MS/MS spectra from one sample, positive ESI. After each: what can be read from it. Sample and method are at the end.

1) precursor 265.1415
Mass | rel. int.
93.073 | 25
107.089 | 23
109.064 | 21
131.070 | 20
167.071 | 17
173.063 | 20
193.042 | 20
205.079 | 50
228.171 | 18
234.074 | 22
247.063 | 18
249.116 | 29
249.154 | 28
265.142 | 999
Best ion formula, uncertain: C15H21O4+. A better scan would help confirm this. Eluted at 3.1 min.

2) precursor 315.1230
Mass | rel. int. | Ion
105.033 | 130 | C7H5O+ benzoyl
106.040 | 38 | 
108.090 | 27 | 
148.953 | 37 | 
149.060 | 999 | C9H9O2+ (*CCOC(=O)c1ccccc1)
149.109 | 31 | 
150.028 | 29 | 
150.064 | 120 | 
164.946 | 38 | 
227.061 | 37 | 
245.075 | 52 | 
263.042 | 42 | 
263.079 | 42 | 
264.077 | 32 | 
Likely Diethylene glycol dibenzoate, O=C(OCCOCCOC(=O)c1ccccc1)c1ccccc1 (C18H18O5, [M+H]+). Confidence 0.84. Eluted at 3.1 min.
Chance of each structure for C18H18O5 [M+H]+: 84% Diethylene glycol dibenzoate, O=C(OCCOCCOC(=O)c1ccccc1)c1ccccc1 | 16% not listed

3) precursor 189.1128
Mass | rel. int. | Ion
97.103 | 68 | C7H13+ loss of C2H4O4
98.108 | 21 | 
109.064 | 18 | C7H9O+ loss of C2H8O3
125.079 | 19 | 
125.097 | 55 | C8H13O+ loss of CH2O2 + H2O
142.162 | 25 | 
143.104 | 46 | 
153.089 | 28 | 
171.067 | 36 | 
171.102 | 185 | C9H15O3+ loss of H2O
173.113 | 22 | 
174.069 | 20 | 
189.111 | 999 | C9H17O4+ precursor
Best ion formula, uncertain: C9H17O4+. Confidence 0.87. Eluted at 3.1 min.
Chance of each structure for C9H16O4 [M+H]+: 36% Azelaic acid, O=C(O)CCCCCCCC(=O)O | 64% not listed

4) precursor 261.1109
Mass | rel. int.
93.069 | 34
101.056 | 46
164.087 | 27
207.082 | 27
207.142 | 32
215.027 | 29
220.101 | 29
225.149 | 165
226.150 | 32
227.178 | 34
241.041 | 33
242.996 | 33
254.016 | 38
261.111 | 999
Best ion formula, uncertain: C13H18NaO4+. Another ion of the same compound would help confirm this. Eluted at 3.2 min.

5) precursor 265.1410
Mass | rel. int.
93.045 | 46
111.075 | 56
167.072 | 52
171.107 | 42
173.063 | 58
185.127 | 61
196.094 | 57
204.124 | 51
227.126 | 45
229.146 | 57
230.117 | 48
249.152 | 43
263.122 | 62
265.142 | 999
Best ion formula, uncertain: C15H21O4+. A better scan would help confirm this. Eluted at 3.2 min.

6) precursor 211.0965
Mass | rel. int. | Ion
105.035 | 342 | C7H5O+ benzoyl
106.035 | 55 | 
111.124 | 43 | 
123.039 | 86 | 
149.014 | 47 | 
149.036 | 71 | 
149.061 | 999 | C9H9O2+ (*CCOC(=O)c1ccccc1)
150.068 | 138 | 
165.095 | 60 | 
168.065 | 45 | 
178.061 | 43 | 
193.087 | 44 | C11H13O3+ loss of H2O
195.128 | 57 | 
211.095 | 747 | C11H15O4+ precursor
Likely 2-(2-Hydroxyethoxy)ethyl benzoate, O=C(OCCOCCO)c1ccccc1 (C11H14O4, [M+H]+). Confidence 0.73. Eluted at 3.2 min.
Chance of each structure for C11H14O4 [M+H]+: 73% 2-(2-Hydroxyethoxy)ethyl benzoate, O=C(OCCOCCO)c1ccccc1 | 27% not listed

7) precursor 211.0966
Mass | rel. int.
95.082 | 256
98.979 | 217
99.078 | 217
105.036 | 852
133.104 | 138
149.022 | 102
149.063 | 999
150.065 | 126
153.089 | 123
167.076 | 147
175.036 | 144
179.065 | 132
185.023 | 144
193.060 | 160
Composition C11H15O4+; not identified further. A better scan would help confirm this. Some main peaks are unassigned, so the spectrum may be mixed. Eluted at 3.2 min.

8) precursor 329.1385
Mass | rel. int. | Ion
149.065 | 162 | 
183.078 | 110 | 
211.076 | 999 | C14H11O2+
225.068 | 124 | 
249.001 | 107 | 
253.085 | 137 | C16H13O3+ loss of C3H8O2
257.098 | 123 | C19H13O+ loss of H8O4
269.119 | 187 | C17H17O3+ loss of C2H4O2
293.048 | 146 | 
293.117 | 123 | C19H17O3+ loss of 2 H2O
311.078 | 101 | 
311.103 | 103 | 
311.137 | 336 | 
312.123 | 142 | 
Best ion formula, uncertain: C19H21O5+. Confidence 0.80. Eluted at 3.2 min.
Chance of each structure for C19H20O5 [M+H]+: 18% CC(=O)OC1C=CCC2C(=O)c3cccc4c3C(OC(C)(C)O4)C12 | 82% not listed

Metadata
Organism: Homo sapiens
Instrument: maXis
Preparation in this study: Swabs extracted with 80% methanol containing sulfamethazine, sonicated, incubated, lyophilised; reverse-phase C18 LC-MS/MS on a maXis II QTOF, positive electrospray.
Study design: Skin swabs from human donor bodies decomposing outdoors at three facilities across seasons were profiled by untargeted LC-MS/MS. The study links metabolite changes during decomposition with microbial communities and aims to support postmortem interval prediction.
Treatment: decomposition of donor body outdoors
Extract: 80% methanol
Method: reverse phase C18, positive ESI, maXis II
Material: skin swab
Clinical group: deceased
Study: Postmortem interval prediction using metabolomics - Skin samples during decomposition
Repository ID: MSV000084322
